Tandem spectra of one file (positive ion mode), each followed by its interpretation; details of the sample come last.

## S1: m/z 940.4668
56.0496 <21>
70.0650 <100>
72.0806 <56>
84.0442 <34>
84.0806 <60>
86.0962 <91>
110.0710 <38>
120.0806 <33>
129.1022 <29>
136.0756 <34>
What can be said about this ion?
Small ions: 136.0756 C8H10NO+, 129.1022 C6H13N2O+, 120.0806 C8H10N+, 110.0710 C5H8N3+, 86.0962 C5H12N+, 84.0806 C5H10N+, 84.0442 C4H6NO+, 72.0806 C4H10N+, 70.0650 C4H8N+, 56.0496 C3H6N+. Commonly read as 136.0756 (tyrosine immonium), 120.0806 (phenylalanine immonium), 110.0710 (histidine immonium), though other structures fit. Eluted at 306 s.

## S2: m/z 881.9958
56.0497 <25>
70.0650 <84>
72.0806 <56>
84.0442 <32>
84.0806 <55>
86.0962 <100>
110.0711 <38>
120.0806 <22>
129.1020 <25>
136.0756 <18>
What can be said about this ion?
Small ions: 136.0756 C8H10NO+, 129.1020 C6H13N2O+, 120.0806 C8H10N+, 110.0711 C5H8N3+, 86.0962 C5H12N+, 84.0806 C5H10N+, 84.0442 C4H6NO+, 72.0806 C4H10N+, 70.0650 C4H8N+, 56.0497 C3H6N+. Commonly read as 136.0756 (tyrosine immonium), 120.0806 (phenylalanine immonium), 110.0711 (histidine immonium), though other structures fit. Eluted at 306 s.

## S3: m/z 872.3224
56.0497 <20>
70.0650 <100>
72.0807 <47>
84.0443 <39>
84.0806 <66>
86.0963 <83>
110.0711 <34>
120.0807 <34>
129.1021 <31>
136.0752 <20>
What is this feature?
Small ions: 129.1021 C6H13N2O+, 120.0807 C8H10N+, 110.0711 C5H8N3+, 86.0963 C5H12N+, 84.0806 C5H10N+, 84.0443 C4H6NO+, 72.0807 C4H10N+, 70.0650 C4H8N+, 56.0497 C3H6N+. Commonly read as 120.0807 (phenylalanine immonium), 110.0711 (histidine immonium), 86.0963 (leucine or isoleucine immonium), though other structures fit. Eluted at 307 s.

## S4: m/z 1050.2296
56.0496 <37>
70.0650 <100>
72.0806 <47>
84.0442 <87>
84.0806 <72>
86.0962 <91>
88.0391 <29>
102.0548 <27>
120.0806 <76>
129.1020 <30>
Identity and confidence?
Small ions: 129.1020 C6H13N2O+, 120.0806 C8H10N+, 102.0548 C4H8NO2+, 88.0391 C3H6NO2+, 86.0962 C5H12N+, 84.0806 C5H10N+, 84.0442 C4H6NO+, 72.0806 C4H10N+, 70.0650 C4H8N+, 56.0496 C3H6N+. Commonly read as 120.0806 (phenylalanine immonium), 86.0962 (leucine or isoleucine immonium), 84.0806 (lysine or pipecolate immonium), though other structures fit. Eluted at 308 s.

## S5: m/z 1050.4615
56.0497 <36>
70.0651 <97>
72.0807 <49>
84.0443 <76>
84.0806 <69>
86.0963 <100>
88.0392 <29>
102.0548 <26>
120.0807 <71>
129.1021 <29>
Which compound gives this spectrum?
Small ions: 129.1021 C6H13N2O+, 120.0807 C8H10N+, 102.0548 C4H8NO2+, 88.0392 C3H6NO2+, 86.0963 C5H12N+, 84.0806 C5H10N+, 84.0443 C4H6NO+, 72.0807 C4H10N+, 70.0651 C4H8N+, 56.0497 C3H6N+. Commonly read as 120.0807 (phenylalanine immonium), 86.0963 (leucine or isoleucine immonium), 84.0806 (lysine or pipecolate immonium), though other structures fit. Eluted at 309 s.

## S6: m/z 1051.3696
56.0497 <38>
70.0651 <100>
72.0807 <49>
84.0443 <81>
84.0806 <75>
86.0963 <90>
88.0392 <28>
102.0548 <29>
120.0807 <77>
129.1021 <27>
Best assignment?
Small ions: 129.1021 C6H13N2O+, 120.0807 C8H10N+, 102.0548 C4H8NO2+, 88.0392 C3H6NO2+, 86.0963 C5H12N+, 84.0806 C5H10N+, 84.0443 C4H6NO+, 72.0807 C4H10N+, 70.0651 C4H8N+, 56.0497 C3H6N+. Commonly read as 120.0807 (phenylalanine immonium), 86.0963 (leucine or isoleucine immonium), 84.0806 (lysine or pipecolate immonium), though other structures fit. Eluted at 309 s.

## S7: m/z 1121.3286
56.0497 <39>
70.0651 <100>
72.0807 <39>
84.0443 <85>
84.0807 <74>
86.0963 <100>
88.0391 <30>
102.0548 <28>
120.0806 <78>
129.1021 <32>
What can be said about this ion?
Small ions: 129.1021 C6H13N2O+, 120.0806 C8H10N+, 102.0548 C4H8NO2+, 88.0391 C3H6NO2+, 86.0963 C5H12N+, 84.0807 C5H10N+, 84.0443 C4H6NO+, 72.0807 C4H10N+, 70.0651 C4H8N+, 56.0497 C3H6N+. Commonly read as 120.0806 (phenylalanine immonium), 86.0963 (leucine or isoleucine immonium), 84.0807 (lysine or pipecolate immonium), though other structures fit. Eluted at 309 s.

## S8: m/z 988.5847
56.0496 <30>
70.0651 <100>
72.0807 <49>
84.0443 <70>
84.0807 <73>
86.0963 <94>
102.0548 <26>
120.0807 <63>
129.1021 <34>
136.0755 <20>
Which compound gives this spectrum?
Small ions: 136.0755 C8H10NO+, 129.1021 C6H13N2O+, 120.0807 C8H10N+, 102.0548 C4H8NO2+, 86.0963 C5H12N+, 84.0807 C5H10N+, 84.0443 C4H6NO+, 72.0807 C4H10N+, 70.0651 C4H8N+, 56.0496 C3H6N+. Commonly read as 136.0755 (tyrosine immonium), 120.0807 (phenylalanine immonium), 86.0963 (leucine or isoleucine immonium), though other structures fit. Eluted at 309 s.

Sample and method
Source: Mus musculus
Instrument: Q Exactive
Extract: 70% methanol
Material: jejunum
Genotype: Baat knockout
Project: BAAT knockout mouse metabolome
Tags: Mouse, bile acid, BAAT
MassIVE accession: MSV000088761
